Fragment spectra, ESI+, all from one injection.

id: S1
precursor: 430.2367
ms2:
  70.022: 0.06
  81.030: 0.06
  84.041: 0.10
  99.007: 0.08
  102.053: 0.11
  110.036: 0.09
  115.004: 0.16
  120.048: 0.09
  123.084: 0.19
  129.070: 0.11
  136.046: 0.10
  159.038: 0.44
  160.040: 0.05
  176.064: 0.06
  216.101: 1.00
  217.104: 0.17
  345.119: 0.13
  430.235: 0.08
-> By mass alone: 129.070 C10H9+, 99.007 C4H3O3+. Retention 3.0 min.

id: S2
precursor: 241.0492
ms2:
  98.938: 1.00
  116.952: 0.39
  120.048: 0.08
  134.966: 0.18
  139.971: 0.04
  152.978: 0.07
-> Reads as inorganic or metal-containing ion. Retention 3.0 min.

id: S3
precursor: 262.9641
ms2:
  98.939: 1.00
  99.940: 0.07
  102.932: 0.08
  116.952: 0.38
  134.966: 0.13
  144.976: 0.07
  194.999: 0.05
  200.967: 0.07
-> Reads as inorganic or metal-containing ion. Retention 2.3 min.

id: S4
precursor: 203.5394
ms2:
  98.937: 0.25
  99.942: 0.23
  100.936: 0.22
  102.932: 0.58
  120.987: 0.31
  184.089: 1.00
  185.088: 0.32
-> Reads as inorganic or metal-containing ion. Retention 4.5 min.

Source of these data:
Mass spectrometer: impact HD
Sample metadata: run type: pooled QC
Study: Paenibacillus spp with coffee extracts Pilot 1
Tags: Paenibacillus, Coffee
